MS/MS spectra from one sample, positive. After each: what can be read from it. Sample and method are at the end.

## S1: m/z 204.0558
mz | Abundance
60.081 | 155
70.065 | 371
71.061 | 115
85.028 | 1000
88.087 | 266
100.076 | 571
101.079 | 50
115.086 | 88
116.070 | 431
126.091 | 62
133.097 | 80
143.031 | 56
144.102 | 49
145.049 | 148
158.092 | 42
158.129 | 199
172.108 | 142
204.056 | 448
Low-mass fragments fit 126.091 C7H12NO+, 88.087 C3H10N3+, 71.061 C3H7N2+, 60.081 C3H10N+. No formula scored well. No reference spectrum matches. Observed at 16 s.

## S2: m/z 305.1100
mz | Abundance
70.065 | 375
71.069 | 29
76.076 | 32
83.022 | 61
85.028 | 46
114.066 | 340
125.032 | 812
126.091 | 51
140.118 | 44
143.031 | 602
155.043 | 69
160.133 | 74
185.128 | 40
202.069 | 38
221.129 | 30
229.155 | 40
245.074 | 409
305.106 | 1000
Low-mass fragments fit 140.118 C7H14N3+, 126.091 C7H12NO+, 114.066 C4H8N3O+, 85.028 C4H5O2+, 70.065 C4H8N+. No formula scored well. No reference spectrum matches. Observed at 19 s.

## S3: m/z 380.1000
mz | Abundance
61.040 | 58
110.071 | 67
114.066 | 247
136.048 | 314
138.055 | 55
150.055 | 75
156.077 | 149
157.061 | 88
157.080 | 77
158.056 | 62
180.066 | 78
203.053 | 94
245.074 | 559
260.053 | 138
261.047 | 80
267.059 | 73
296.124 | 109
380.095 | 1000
Low-mass fragments fit 157.061 C6H9N2O3+, 156.077 C6H10N3O2+, 138.055 C7H8NO2+, 114.066 C4H8N3O+, 110.071 C5H8N3+. No formula scored well. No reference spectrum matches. Observed at 20 s.

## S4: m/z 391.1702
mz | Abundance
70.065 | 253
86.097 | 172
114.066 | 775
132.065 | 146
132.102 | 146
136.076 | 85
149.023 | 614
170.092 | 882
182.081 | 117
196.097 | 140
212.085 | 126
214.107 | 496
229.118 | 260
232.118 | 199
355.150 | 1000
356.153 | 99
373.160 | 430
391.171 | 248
Likely formula C16H26N2O9 ([M+H]+, ion C16H27N2O9+). (p = 0.77). Observed at 22 s.
Peaks: 70.065: C4H8N+; 86.097: C5H12N+; 132.065: C5H10NO3+; 132.102: C6H14NO2+; 136.076: C8H10NO+; 149.023: C8H5O3+; 182.081: C9H12NO3+; 196.097: C10H14NO3+ (C6H13NO6 lost); 214.107: C10H16NO4+ (C6H11NO5 lost); 229.118: C10H17N2O4+ (C6H10O5 lost); 232.118: C10H18NO5+ (C6H9NO4 lost); 355.150: C16H23N2O7+ (2 H2O lost); 373.160: C16H25N2O8+ (H2O lost); 391.171: C16H27N2O9+ precursor

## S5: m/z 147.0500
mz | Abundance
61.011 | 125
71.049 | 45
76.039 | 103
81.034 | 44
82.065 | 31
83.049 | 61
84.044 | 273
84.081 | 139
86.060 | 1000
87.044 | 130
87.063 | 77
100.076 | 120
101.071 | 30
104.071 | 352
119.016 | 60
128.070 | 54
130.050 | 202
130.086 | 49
Low-mass fragments fit 76.039 C2H6NO2+. No formula scored well. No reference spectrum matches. Observed at 28 s.

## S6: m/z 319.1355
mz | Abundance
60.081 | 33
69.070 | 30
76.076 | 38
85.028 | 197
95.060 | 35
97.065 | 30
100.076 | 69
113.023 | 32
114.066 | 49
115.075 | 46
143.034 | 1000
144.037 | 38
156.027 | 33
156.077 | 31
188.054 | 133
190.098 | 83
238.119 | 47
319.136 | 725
Low-mass fragments fit 100.076 C5H10NO+, 85.028 C4H5O2+. No formula scored well. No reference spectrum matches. Observed at 30 s.

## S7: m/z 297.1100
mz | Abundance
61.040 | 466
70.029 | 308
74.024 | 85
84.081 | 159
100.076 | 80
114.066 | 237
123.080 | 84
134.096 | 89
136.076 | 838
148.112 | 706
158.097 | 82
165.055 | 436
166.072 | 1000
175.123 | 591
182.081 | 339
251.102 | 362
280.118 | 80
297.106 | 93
Low-mass fragments fit 158.097 C11H12N+, 148.112 C10H14N+, 136.076 C8H10NO+, 134.096 C9H12N+, 114.066 C4H8N3O+, 100.076 C5H10NO+, 84.081 C5H10N+, 74.024 C2H4NO2+, 70.029 C3H4NO+. No formula scored well. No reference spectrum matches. Observed at 32 s.

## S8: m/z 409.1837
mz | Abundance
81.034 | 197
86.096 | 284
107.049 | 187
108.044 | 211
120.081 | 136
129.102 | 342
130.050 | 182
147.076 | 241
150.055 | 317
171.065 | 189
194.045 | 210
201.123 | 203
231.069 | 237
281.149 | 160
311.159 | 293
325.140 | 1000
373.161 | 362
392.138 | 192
Low-mass fragments fit 171.065 C8H11O4+, 147.076 C5H11N2O3+, 130.050 C5H8NO3+, 129.102 C6H13N2O+, 120.081 C8H10N+, 108.044 C6H6NO+, 107.049 C7H7O+, 86.096 C5H12N+, 81.034 C5H5O+. No formula scored well. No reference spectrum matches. Observed at 37 s.

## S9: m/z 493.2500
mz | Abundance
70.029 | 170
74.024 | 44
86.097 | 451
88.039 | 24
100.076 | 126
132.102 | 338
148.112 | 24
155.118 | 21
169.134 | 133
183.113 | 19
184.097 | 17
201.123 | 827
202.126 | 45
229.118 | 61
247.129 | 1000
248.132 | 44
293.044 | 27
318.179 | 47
Ion formula probably C20H37N4O10+. Another ion of the same compound would help confirm this. (p = 0.62). Observed at 40 s.
Peaks: 70.029: C3H4NO+; 74.024: C2H4NO2+; 86.097: C5H12N+; 100.076: C5H10NO+; 132.102: C6H14NO2+; 169.134: C9H17N2O+; 201.123: C9H17N2O3+; 229.118: C10H17N2O4+; 247.129: C10H19N2O5+

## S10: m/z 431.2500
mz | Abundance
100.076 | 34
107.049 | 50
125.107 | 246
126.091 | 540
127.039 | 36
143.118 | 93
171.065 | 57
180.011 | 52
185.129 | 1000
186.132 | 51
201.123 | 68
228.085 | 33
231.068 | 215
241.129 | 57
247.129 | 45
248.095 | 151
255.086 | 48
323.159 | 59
Low-mass fragments fit 143.118 C7H15N2O+, 126.091 C7H12NO+, 125.107 C7H13N2+, 107.049 C7H7O+. Ranked ion formulas (unconfirmed): C19H35N4O7+ 0.11. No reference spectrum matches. Observed at 40 s.

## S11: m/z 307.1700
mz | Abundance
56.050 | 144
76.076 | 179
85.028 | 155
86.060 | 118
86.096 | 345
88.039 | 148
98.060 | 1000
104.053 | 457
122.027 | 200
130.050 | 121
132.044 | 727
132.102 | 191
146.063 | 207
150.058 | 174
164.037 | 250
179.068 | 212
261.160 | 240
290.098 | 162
Low-mass fragments fit 132.102 C6H14NO2+, 130.050 C5H8NO3+, 98.060 C5H8NO+, 88.039 C3H6NO2+, 86.096 C5H12N+, 86.060 C4H8NO+, 85.028 C4H5O2+, 76.076 C3H10NO+, 56.050 C3H6N+. No formula scored well. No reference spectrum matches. Observed at 45 s.

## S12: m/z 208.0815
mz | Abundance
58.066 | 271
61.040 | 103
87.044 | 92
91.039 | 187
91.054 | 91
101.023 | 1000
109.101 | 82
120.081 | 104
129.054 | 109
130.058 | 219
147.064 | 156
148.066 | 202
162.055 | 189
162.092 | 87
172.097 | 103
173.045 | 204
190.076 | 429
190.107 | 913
Composition C7H14NO6+; not identified further. Observed at 47 s.

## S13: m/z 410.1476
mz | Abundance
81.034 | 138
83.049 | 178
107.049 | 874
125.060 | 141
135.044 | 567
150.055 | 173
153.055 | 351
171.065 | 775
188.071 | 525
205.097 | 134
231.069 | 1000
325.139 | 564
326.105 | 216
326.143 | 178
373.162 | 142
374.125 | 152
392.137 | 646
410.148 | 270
Precursor loses H2O to 392.137. Low-mass fragments fit 171.065 C8H11O4+, 153.055 C8H9O3+, 125.060 C7H9O2+, 107.049 C7H7O+, 83.049 C5H7O+, 81.034 C5H5O+. Ranked ion formulas (unconfirmed): C19H25ClN3O5+ 0.09. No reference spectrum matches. Observed at 47 s.

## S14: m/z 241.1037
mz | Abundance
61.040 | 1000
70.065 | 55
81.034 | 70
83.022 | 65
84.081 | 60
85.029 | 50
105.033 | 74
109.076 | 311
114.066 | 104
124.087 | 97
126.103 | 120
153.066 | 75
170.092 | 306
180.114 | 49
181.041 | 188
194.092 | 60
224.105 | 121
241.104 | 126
Precursor loses C6H12O6 to 61.040. Low-mass fragments fit 170.092 C7H12N3O2+, 114.066 C4H8N3O+. Ranked ion formulas (unconfirmed): C8H13N6O3+ 0.48. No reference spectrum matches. Observed at 54 s.

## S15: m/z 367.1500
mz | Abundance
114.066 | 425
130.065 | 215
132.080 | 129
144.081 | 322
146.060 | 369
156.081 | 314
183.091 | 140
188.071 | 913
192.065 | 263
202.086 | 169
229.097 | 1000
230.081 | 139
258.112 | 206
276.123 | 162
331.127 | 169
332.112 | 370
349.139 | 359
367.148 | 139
[M+H]+ of C17H22N2O7; probably 1-beta-D-Glucopyranosyl-L-tryptophan, NC(Cc1cn(C2OC(CO)C(O)C(O)C2O)c2ccccc12)C(=O)O or a near isomer. (p = 0.84). Observed at 58 s.
Peaks: 130.065: C9H8N+; 132.080: C9H10N+; 144.081: C10H10N+; 146.060: C9H8NO+; 156.081: C11H10N+; 183.091: C12H11N2+ (C5H12O7 lost); 188.071: C11H10NO2+ (C6H13NO5 lost); 192.065: C10H10NO3+ (C7H13NO4 lost); 202.086: C12H12NO2+ (C5H11NO5 lost); 229.097: C13H13N2O2+ (C4H10O5 lost); 230.081: C13H12NO3+ (C4H11NO4 lost); 258.112: C15H16NO3+ (C2H7NO4 lost); 276.123: C15H18NO4+ (C2H5NO3 lost); 332.112: C17H18NO6+ (H2O + NH3 lost); 349.139: C17H21N2O6+ (H2O lost); 367.148: C17H23N2O7+ precursor
Ranked candidates for C17H22N2O7 [M+H]+: Tryptophan 2-C-mannoside, NC(Cc1c(C2OC(CO)C(O)C(O)C2O)[nH]c2ccccc12)C(=O)O (0.30); 1-beta-D-Glucopyranosyl-L-tryptophan, NC(Cc1cn(C2OC(CO)C(O)C(O)C2O)c2ccccc12)C(=O)O (0.22); O=C(O)C1Cc2c([nH]c3ccccc23)C(C(O)C(O)C(O)C(O)CO)N1 (0.03); something else (0.45)

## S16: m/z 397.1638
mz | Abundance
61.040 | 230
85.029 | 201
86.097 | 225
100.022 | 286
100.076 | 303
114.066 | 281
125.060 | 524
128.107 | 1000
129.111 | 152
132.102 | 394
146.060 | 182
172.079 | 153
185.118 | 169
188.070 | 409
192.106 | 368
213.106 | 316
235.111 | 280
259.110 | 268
Precursor loses C6H10O5 to 235.111. Low-mass fragments fit 132.102 C6H14NO2+, 128.107 C7H14NO+, 125.060 C7H9O2+, 114.066 C4H8N3O+, 100.076 C5H10NO+, 86.097 C5H12N+, 85.029 C4H5O2+. Ranked ion formulas (unconfirmed): C15H29N2O8S+ 0.16. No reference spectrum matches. Observed at 59 s.

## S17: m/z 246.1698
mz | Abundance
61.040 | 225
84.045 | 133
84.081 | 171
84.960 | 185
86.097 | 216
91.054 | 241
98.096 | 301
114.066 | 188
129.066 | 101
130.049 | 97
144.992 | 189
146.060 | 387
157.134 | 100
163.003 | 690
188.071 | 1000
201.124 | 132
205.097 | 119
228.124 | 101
Ion formula probably C12H24NO4+. Much of the strong signal is not assigned to this ion. Observed at 60 s.

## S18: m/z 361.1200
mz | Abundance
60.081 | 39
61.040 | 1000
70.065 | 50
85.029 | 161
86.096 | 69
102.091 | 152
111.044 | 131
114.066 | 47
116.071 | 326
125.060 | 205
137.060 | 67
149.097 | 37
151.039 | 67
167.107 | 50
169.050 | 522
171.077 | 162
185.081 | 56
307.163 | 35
Low-mass fragments fit 171.077 C7H11N2O3+, 169.050 C8H9O4+, 125.060 C7H9O2+, 116.071 C5H10NO2+, 111.044 C6H7O2+, 102.091 C5H12NO+, 86.096 C5H12N+, 85.029 C4H5O2+, 70.065 C4H8N+. No formula scored well. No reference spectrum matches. Observed at 61 s.

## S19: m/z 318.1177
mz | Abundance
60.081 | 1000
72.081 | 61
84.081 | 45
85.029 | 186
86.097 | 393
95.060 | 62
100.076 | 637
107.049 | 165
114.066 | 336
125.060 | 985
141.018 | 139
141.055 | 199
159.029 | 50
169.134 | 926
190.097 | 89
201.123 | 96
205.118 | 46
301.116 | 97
Composition C13H20NO8+; not identified further. Class: Organooxygen compounds. This scan alone may not settle the call. (p = 0.95). Observed at 61 s.
Peaks: 85.029: C4H5O2+; 107.049: C7H7O+; 125.060: C7H9O2+ (C6H11NO6 lost); 141.018: C6H5O4+ (C7H15NO4 lost); 141.055: C7H9O3+ (C6H11NO5 lost); 159.029: C6H7O5+ (C7H13NO3 lost)

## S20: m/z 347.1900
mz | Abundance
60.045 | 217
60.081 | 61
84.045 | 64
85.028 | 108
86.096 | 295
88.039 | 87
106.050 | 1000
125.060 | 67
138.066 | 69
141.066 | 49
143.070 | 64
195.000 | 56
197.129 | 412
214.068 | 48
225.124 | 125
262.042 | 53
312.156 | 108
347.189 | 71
Low-mass fragments fit 143.070 C7H11O3+, 138.066 C6H8N3O+, 125.060 C7H9O2+, 106.050 C3H8NO3+, 88.039 C3H6NO2+, 86.096 C5H12N+, 85.028 C4H5O2+, 84.045 C4H6NO+, 60.081 C3H10N+, 60.045 C2H6NO+. No formula scored well. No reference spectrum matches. Observed at 65 s.

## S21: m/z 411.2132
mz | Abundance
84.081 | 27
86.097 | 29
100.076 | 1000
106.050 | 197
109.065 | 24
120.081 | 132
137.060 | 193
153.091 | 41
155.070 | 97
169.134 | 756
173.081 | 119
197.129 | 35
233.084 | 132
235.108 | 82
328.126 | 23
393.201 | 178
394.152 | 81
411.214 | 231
Low-mass fragments fit 173.081 C8H13O4+, 169.134 C9H17N2O+, 155.070 C8H11O3+, 137.060 C8H9O2+, 120.081 C8H10N+, 106.050 C3H8NO3+, 100.076 C5H10NO+. Ranked ion formulas (unconfirmed): C20H31N2O7+ 0.45; C21H27N6O3+ 0.16. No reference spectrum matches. Observed at 66 s.

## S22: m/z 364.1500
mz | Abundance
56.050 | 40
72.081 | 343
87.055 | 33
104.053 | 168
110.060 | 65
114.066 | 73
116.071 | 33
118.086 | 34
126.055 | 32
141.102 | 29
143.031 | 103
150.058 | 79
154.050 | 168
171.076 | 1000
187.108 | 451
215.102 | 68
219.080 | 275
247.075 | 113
Likely formula C17H21N3O6 ([M+H]+, ion C17H22N3O6+). (p = 0.77). Observed at 70 s.
Peaks: 56.050: C3H6N+; 72.081: C4H10N+; 110.060: C6H8NO+; 114.066: C4H8N3O+; 154.050: C7H8NO3+; 171.076: C7H11N2O3+ (C10H11NO3 lost); 187.108: C8H15N2O3+ (C9H7NO3 lost); 215.102: C9H15N2O4+ (C8H7NO2 lost); 219.080: C16H11O+ (CH11N3O5 lost); 247.075: C15H9N3O+•

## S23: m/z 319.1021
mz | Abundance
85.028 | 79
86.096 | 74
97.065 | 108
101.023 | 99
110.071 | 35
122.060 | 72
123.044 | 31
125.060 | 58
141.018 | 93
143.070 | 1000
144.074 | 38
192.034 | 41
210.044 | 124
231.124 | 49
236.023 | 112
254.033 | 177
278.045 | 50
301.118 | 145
Ion formula probably C13H19O9+. (p = 0.59). Observed at 74 s.
Peaks: 85.028: C4H5O2+; 97.065: C6H9O+; 101.023: C4H5O3+; 125.060: C7H9O2+ (C6H10O7 lost); 141.018: C6H5O4+ (C7H14O5 lost); 143.070: C7H11O3+ (C6H8O6 lost)

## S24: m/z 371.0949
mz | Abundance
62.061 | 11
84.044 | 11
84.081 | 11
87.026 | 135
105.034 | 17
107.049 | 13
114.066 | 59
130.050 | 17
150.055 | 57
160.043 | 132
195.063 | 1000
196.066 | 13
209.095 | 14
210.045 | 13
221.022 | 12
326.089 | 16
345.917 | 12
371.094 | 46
Ion formula probably C14H20NaO10+. Another ion of the same compound would help confirm this. (p = 0.67). Observed at 80 s.
Peaks: 195.063: C8H12NaO4+ (C6H8O6 lost); 371.094: C14H20NaO10+ precursor

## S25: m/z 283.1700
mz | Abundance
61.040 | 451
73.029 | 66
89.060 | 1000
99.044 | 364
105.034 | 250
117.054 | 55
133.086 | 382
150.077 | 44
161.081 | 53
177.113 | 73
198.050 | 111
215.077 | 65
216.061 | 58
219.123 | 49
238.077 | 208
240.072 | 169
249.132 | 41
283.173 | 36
Low-mass fragments fit 133.086 C6H13O3+, 99.044 C5H7O2+, 89.060 C4H9O2+, 73.029 C3H5O2+. No formula scored well. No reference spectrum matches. Observed at 85 s.

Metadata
Source: Homo sapiens
Mass spectrometer: Q Exactive
Preparation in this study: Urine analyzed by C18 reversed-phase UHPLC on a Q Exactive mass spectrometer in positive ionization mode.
Material: urine
Clinical group: type 1 diabetes
Method: C18 RP-UHPLC positive mode, Q Exactive
Title: SEED Grants - - Urine
Tags: GNPS, Urine, SEED Grants, Metabolomics
